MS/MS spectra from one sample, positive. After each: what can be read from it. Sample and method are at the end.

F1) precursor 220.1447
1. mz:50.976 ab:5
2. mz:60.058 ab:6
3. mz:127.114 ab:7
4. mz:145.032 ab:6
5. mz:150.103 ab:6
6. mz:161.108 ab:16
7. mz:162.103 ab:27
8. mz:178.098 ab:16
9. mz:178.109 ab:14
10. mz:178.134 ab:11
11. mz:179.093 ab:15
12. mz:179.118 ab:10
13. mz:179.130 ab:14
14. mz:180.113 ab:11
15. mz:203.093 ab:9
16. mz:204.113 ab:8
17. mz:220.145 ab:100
Tentative composition C12H18N3O+. Retention 435 s.
Assigned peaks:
150.103 C8H12N3+
161.108 C10H13N2+
162.103 C9H12N3+
178.098 C9H12N3O+
178.134 C10H16N3+
179.118 C10H15N2O+
179.130 C11H17NO+•
180.113 C9H14N3O+
204.113 C11H14N3O+
220.145 C12H18N3O+ precursor

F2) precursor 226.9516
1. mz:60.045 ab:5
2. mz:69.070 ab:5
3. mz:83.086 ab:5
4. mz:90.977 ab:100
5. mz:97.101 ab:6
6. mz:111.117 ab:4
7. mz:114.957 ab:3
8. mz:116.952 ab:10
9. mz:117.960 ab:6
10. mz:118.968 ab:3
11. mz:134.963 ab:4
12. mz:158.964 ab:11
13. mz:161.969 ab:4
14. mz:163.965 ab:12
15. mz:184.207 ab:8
Reads as inorganic or metal-containing ion. Retention 419 s.

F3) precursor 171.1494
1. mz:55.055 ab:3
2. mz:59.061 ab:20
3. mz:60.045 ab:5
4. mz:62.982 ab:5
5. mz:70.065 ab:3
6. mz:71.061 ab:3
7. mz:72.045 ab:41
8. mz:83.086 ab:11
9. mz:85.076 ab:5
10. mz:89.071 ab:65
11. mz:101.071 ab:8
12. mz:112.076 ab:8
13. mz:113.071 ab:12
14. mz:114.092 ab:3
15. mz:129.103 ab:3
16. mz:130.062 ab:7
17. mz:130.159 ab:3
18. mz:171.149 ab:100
Ion C9H19N2O+, likely [M+H]+ of C9H18N2O; structure open. Retention 438 s.
Assigned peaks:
59.061 C2H7N2+
60.045 C2H6NO+
70.065 C4H8N+
72.045 C3H6NO+
83.086 C6H11+
85.076 C4H9N2+
89.071 C3H9N2O+
101.071 C4H9N2O+
112.076 C6H10NO+
113.071 C5H9N2O+
114.092 C6H12NO+
129.103 C6H13N2O+
171.149 C9H19N2O+ precursor
Structure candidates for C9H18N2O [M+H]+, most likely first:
3-Cyclohexyl-1,1-dimethylurea, CN(C)C(=O)NC1CCCCC1 0.26
not listed 0.74

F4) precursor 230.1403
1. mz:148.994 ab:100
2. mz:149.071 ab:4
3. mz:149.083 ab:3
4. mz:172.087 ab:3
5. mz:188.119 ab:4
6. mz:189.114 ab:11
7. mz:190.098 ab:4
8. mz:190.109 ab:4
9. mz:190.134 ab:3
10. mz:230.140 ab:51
Tentative composition C12H16N5+. This ion alone may not settle the call. Much of the strong signal is not assigned to this ion. Retention 426 s.

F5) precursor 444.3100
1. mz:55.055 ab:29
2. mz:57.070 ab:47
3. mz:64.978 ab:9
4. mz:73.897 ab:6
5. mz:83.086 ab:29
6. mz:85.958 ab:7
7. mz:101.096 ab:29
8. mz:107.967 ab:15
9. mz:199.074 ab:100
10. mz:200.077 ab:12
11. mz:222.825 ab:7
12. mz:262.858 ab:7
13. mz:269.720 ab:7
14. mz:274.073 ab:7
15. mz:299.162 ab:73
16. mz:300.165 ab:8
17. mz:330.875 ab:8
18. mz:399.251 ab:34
Ion C20H47NO7P+, likely [M+NH4]+ of C20H43O7P; structure open. Retention 428 s.
Assigned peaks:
55.055 C4H7+
57.070 C4H9+
83.086 C6H11+
101.096 C6H13O+
199.074 C6H16O5P+
299.162 C12H28O6P+
399.251 C18H40O7P+

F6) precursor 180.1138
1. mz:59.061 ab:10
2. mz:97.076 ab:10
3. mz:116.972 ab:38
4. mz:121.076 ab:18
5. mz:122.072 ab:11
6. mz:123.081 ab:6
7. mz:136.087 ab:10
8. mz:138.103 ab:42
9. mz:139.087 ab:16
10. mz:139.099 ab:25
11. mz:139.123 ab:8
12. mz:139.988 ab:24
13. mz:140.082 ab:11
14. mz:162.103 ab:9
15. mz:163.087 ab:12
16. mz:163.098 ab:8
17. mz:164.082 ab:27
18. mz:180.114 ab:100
Tentative composition C9H14N3O+. A better scan would help confirm this. Retention 433 s.
Assigned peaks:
59.061 C2H7N2+
97.076 C5H9N2+
121.076 C7H9N2+
122.072 C6H8N3+
123.081 C8H11O+
136.087 C7H10N3+
138.103 C7H12N3+
139.087 C7H11N2O+
140.082 C6H10N3O+
162.103 C9H12N3+
163.087 C9H11N2O+
164.082 C8H10N3O+
180.114 C9H14N3O+ precursor

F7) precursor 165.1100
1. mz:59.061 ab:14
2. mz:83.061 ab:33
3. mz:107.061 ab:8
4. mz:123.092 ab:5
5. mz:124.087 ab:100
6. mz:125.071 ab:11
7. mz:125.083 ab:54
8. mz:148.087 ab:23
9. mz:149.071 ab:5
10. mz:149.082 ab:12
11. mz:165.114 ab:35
Low-mass fragments fit 83.061 C4H7N2+, 59.061 C2H7N2+. Formula: undetermined. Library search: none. Retention 438 s.

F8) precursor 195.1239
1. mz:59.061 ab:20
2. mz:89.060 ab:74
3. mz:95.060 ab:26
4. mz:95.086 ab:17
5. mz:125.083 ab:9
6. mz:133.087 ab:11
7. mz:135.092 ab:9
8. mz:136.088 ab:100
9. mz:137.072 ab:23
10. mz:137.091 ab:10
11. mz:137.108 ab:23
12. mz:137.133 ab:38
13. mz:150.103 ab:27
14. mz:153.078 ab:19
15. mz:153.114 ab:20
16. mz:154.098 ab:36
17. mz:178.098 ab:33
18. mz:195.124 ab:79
Tentative composition C9H15N4O+. This ion alone may not settle the call. Retention 437 s.
Assigned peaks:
59.061 C2H7N2+
95.060 C5H7N2+
95.086 C7H11+
125.083 C5H9N4+
135.092 C8H11N2+
136.088 C7H10N3+
137.072 C7H9N2O+
137.108 C8H13N2+
150.103 C8H12N3+
153.078 C6H9N4O+
153.114 C7H13N4+
154.098 C7H12N3O+
178.098 C9H12N3O+
195.124 C9H15N4O+ precursor

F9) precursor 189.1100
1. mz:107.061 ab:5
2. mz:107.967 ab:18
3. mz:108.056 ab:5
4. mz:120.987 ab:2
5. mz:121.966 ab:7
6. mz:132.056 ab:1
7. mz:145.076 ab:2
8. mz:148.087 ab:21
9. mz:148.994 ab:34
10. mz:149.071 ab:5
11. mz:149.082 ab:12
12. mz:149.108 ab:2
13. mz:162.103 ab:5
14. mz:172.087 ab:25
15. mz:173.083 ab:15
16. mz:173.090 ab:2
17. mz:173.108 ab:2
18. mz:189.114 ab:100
Low-mass fragments fit 108.056 C5H6N3+, 107.061 C6H7N2+. Formula: undetermined. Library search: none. Retention 420 s.

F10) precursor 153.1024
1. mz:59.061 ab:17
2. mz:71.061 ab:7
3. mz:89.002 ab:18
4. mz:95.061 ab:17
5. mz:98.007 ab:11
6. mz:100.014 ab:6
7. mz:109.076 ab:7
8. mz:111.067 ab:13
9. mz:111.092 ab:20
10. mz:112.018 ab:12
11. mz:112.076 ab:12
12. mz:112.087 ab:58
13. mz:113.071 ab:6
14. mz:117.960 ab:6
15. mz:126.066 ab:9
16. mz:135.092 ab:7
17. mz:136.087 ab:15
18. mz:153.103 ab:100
Tentative composition C8H13N2O+. Retention 439 s.

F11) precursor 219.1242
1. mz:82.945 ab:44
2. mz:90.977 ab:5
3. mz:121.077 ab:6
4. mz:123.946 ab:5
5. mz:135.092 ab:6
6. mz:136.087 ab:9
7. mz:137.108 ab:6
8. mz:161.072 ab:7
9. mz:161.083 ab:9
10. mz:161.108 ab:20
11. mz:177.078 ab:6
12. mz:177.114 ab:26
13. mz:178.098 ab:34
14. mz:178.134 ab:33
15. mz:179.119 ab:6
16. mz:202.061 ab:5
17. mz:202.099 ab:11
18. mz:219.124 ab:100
Ion formula C11H15N4O+; adduct and structure open. A better scan would help confirm this. Retention 424 s.
Assigned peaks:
121.077 C7H9N2+
135.092 C8H11N2+
136.087 C7H10N3+
137.108 C8H13N2+
161.072 C9H9N2O+
161.083 C8H9N4+
161.108 C10H13N2+
177.078 C8H9N4O+
178.098 C9H12N3O+
202.099 C11H12N3O+
219.124 C11H15N4O+ precursor

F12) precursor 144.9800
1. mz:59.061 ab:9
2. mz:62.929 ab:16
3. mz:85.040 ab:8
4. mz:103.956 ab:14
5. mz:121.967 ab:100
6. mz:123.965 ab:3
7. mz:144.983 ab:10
Formula: undetermined. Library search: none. Retention 428 s.

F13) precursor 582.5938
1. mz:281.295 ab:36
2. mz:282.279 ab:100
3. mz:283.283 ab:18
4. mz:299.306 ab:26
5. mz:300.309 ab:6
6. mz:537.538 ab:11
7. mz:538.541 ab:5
Likely N-[2-(hexadecanoylamino)ethyl]octadecanamide, CCCCCCCCCCCCCCCCCC(=O)NCCNC(=O)CCCCCCCCCCCCCCC or a close isomer (C36H72N2O2, [M+NH4]+). Retention 422 s.
Assigned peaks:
281.295 C18H37N2+
282.279 C18H36NO+
299.306 C18H39N2O+
537.538 C34H69N2O2+
Structure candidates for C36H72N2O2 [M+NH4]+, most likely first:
N-[2-(hexadecanoylamino)ethyl]octadecanamide, CCCCCCCCCCCCCCCCCC(=O)NCCNC(=O)CCCCCCCCCCCCCCC 0.72
not listed 0.28

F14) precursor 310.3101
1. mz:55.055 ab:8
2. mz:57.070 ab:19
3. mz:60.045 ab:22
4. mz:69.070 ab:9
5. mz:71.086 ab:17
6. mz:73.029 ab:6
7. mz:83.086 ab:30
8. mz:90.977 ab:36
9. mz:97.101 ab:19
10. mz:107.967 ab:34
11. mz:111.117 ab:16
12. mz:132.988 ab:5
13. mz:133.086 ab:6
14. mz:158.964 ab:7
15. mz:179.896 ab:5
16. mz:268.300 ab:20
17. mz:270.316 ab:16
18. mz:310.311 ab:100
Tentative composition C20H40NO+. May be an in-source fragment. Retention 431 s.
Assigned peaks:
55.055 C4H7+
57.070 C4H9+
60.045 C2H6NO+
69.070 C5H9+
71.086 C5H11+
83.086 C6H11+
97.101 C7H13+
111.117 C8H15+
268.300 C18H38N+
310.311 C20H40NO+ precursor

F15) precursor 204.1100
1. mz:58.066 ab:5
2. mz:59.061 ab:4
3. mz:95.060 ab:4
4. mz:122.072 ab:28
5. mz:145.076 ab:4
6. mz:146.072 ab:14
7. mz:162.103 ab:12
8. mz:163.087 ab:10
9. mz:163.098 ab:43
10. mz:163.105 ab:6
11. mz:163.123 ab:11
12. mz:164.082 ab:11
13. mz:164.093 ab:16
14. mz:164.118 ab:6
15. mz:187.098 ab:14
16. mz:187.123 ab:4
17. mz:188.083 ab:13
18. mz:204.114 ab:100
Low-mass fragments fit 164.118 C9H14N3+, 163.098 C8H11N4+, 162.103 C9H12N3+, 122.072 C6H8N3+, 95.060 C5H7N2+, 59.061 C2H7N2+, 58.066 C3H8N+. Formula: undetermined. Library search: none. Retention 438 s.

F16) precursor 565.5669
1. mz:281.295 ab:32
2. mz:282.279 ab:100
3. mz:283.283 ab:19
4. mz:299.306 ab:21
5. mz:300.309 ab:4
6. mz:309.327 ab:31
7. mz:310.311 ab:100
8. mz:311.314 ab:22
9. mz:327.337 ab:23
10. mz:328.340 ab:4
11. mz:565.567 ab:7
Likely N-[2-(hexadecanoylamino)ethyl]octadecanamide, CCCCCCCCCCCCCCCCCC(=O)NCCNC(=O)CCCCCCCCCCCCCCC or a close isomer (C36H72N2O2, [M+H]+). Likely class: Fatty Acyls. Retention 429 s.
Assigned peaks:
281.295 C18H37N2+
282.279 C18H36NO+
299.306 C18H39N2O+
309.327 C20H41N2+
310.311 C20H40NO+
327.337 C20H43N2O+
565.567 C36H73N2O2+ precursor
Structure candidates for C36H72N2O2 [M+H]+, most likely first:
N-[2-(hexadecanoylamino)ethyl]octadecanamide, CCCCCCCCCCCCCCCCCC(=O)NCCNC(=O)CCCCCCCCCCCCCCC 0.73
not listed 0.27

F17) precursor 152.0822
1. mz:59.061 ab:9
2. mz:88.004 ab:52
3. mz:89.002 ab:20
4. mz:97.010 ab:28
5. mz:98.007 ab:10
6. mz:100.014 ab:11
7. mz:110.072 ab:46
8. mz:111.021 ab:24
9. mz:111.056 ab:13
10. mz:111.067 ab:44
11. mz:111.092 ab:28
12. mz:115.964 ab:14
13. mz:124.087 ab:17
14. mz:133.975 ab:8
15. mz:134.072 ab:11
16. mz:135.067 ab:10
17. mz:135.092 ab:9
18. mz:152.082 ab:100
Tentative composition C7H10N3O+. Retention 427 s.

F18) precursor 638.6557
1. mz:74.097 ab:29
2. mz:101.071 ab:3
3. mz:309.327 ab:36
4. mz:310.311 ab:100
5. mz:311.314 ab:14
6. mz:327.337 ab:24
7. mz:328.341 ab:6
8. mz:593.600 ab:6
Low-mass fragments fit 74.097 C4H12N+. Candidate ion formulas, none certain: C40H84N3O2+ 0.18. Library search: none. Retention 433 s.

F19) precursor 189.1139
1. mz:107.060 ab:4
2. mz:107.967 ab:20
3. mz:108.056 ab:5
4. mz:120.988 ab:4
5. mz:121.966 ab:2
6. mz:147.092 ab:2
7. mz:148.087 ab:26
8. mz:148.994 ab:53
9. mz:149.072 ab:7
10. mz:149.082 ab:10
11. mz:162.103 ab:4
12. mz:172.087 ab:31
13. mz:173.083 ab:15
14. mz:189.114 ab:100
Tentative composition C10H13N4+. A better scan would help confirm this. Retention 437 s.
Assigned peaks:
107.060 C6H7N2+
108.056 C5H6N3+
148.087 C8H10N3+
149.082 C7H9N4+
162.103 C9H12N3+
172.087 C10H10N3+
173.083 C9H9N4+
189.114 C10H13N4+ precursor

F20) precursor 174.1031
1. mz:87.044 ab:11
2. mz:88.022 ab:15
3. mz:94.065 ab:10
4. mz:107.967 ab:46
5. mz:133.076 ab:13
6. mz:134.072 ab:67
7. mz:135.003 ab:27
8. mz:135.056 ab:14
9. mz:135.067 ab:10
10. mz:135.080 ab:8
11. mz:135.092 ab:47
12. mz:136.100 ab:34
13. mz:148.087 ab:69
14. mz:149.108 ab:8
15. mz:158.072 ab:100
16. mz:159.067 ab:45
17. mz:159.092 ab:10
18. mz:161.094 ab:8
Tentative composition C10H12N3+. A better scan would help confirm this. Retention 420 s.
Assigned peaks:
94.065 C6H8N+
133.076 C8H9N2+
134.072 C7H8N3+
135.092 C8H11N2+
148.087 C8H10N3+
158.072 C9H8N3+

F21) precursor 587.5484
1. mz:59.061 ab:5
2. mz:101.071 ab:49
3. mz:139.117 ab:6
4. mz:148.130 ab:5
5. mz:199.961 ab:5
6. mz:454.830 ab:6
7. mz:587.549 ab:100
Tentatively N-[2-(hexadecanoylamino)ethyl]octadecanamide, CCCCCCCCCCCCCCCCCC(=O)NCCNC(=O)CCCCCCCCCCCCCCC or a related isomer (C36H72N2O2, [M+Na]+). This ion alone may not settle the call. Retention 424 s.
Assigned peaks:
59.061 C2H7N2+
101.071 C4H9N2O+
587.549 C36H72N2NaO2+ precursor

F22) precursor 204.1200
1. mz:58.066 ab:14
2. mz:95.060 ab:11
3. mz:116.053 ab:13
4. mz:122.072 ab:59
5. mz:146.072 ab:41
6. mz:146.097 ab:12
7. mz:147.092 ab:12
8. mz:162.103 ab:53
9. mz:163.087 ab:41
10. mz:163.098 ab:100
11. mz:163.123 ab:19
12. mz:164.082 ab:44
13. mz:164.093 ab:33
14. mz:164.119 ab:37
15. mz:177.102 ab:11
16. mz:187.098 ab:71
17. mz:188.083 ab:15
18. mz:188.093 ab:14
Formula: undetermined. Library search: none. Retention 431 s.

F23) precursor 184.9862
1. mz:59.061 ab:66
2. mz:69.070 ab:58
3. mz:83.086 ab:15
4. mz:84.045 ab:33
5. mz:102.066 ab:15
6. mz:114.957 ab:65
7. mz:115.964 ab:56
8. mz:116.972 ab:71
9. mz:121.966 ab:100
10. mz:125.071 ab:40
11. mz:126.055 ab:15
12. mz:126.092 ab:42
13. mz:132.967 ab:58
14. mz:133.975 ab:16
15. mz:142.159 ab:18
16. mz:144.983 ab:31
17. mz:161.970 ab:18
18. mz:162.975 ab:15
Formula: undetermined. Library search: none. Retention 430 s.

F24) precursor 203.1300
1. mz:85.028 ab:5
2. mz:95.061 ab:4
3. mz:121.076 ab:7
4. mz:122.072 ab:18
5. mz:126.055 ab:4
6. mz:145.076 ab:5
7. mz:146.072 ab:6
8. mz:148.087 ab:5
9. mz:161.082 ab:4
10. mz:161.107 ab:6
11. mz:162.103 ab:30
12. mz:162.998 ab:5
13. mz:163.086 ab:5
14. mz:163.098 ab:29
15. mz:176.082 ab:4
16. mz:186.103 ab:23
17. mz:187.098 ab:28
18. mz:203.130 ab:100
Tentative composition C11H15N4+. A better scan would help confirm this. Retention 435 s.
Assigned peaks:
95.061 C5H7N2+
121.076 C7H9N2+
122.072 C6H8N3+
145.076 C9H9N2+
146.072 C8H8N3+
148.087 C8H10N3+
161.082 C8H9N4+
161.107 C10H13N2+
162.103 C9H12N3+
163.098 C8H11N4+
186.103 C11H12N3+
187.098 C10H11N4+
203.130 C11H15N4+ precursor

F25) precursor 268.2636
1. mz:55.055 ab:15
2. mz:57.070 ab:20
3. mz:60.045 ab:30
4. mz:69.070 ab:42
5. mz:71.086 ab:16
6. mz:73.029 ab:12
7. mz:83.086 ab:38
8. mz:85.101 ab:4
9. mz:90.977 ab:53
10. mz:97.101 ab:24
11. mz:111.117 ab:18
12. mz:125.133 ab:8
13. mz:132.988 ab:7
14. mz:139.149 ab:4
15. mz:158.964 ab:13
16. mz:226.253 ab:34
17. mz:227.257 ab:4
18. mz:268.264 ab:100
Tentative composition C17H34NO+. Retention 423 s.
Assigned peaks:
55.055 C4H7+
57.070 C4H9+
60.045 C2H6NO+
69.070 C5H9+
71.086 C5H11+
83.086 C6H11+
85.101 C6H13+
97.101 C7H13+
111.117 C8H15+
125.133 C9H17+
139.149 C10H19+
226.253 C15H32N+
268.264 C17H34NO+ precursor

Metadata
Organism: Mus musculus
Instrument: Q Exactive
Time: 10 weeks
Material: blood plasma
Study: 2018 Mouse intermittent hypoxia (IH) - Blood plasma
Keywords: intermittent hypoxia, Blood plasma
